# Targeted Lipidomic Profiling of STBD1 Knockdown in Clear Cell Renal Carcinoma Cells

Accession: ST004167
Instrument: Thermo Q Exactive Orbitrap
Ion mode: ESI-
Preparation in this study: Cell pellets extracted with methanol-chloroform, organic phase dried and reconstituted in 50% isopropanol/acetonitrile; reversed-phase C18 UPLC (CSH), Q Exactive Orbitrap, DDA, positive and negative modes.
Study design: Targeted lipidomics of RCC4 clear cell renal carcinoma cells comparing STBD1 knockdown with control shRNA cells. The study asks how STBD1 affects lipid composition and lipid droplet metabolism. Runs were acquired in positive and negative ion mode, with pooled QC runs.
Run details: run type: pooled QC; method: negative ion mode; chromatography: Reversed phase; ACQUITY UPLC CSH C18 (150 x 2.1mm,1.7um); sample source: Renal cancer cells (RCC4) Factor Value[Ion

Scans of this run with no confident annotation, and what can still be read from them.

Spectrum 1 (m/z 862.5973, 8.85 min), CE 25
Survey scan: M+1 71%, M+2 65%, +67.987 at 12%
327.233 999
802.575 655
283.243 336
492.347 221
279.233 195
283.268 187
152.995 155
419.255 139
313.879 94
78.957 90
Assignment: Tentatively the lipid PC O-40:7 (C48H84NO7P, [M+HCOO]-).
Peaks:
- m/z 152.995 C3H6O5P-
- m/z 279.233 C18H31O2-
- m/z 283.243 C21H31-
- m/z 327.233 C22H31O2-
- m/z 492.347 C32H46NO3-
- m/z 802.575 C47H81NO7P- (loss of C2H4O2)

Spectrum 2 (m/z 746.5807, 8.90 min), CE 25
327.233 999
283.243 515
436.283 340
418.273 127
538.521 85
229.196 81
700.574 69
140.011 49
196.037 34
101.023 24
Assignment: Ion formula probably C41H80NO10-. The spectrum may be mixed.
Peaks:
- m/z 229.196 C17H25-
- m/z 283.243 C21H31-
- m/z 327.233 C22H31O2-
- m/z 538.521 C34H68NO3-
- m/z 700.574 C40H78NO8- (loss of CH2O2)

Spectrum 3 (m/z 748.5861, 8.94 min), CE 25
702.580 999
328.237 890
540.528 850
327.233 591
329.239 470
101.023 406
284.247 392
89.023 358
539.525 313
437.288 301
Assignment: Ion formula probably C41H80NO10-. The selected precursor is its M+2 isotope peak. The spectrum may be mixed.

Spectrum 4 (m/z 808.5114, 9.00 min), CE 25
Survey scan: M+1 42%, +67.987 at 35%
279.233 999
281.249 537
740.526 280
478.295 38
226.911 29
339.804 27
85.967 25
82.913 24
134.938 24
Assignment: Likely the lipid PE 36:3 (C41H76NO8P, [M-H+HCOONa]-). Another ion of the same compound would help confirm this.
Peaks:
- m/z 279.233 C18H31O2-
- m/z 281.249 C18H33O2-

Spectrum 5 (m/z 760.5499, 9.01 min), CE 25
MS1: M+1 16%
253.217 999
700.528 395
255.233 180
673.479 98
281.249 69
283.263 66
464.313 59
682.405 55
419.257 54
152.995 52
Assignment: C41H79NO9P-; most likely C40H78NO7P as [M+HCOO]-. No structure assigned. Likely class: Glycerophospholipids.
Peaks:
- m/z 152.995 C3H6O5P-
- m/z 253.217 C16H29O2-
- m/z 255.233 C16H31O2-
- m/z 281.249 C18H33O2-
- m/z 283.263 C18H35O2-
- m/z 419.257 C21H40O6P-
- m/z 464.313 C23H47NO6P-
- m/z 700.528 C39H75NO7P- (loss of C2H4O2)

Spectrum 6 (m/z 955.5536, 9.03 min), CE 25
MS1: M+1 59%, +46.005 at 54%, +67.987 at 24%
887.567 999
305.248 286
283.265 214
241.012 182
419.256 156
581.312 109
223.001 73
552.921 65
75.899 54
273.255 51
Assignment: Likely the lipid PI 38:3 (C47H85O13P, [M-H+HCOONa]-). Another ion of the same compound would help confirm this.
Peaks:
- m/z 283.265 C18H35O2-
- m/z 305.248 C20H33O2-
- m/z 887.567 C47H84O13P- (loss of CHNaO2)

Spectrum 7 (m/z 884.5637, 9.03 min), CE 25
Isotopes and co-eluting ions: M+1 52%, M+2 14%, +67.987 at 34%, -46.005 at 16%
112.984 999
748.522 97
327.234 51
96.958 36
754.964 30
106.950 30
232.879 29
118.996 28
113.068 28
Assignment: The ion is C45H84NNaO12P-. Another ion of the same compound would help confirm this.

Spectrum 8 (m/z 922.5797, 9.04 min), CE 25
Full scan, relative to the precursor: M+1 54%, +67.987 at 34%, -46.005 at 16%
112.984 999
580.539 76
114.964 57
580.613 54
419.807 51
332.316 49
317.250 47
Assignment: Ion formula probably C48H86NNaO12P-. Another ion of the same compound would help confirm this.
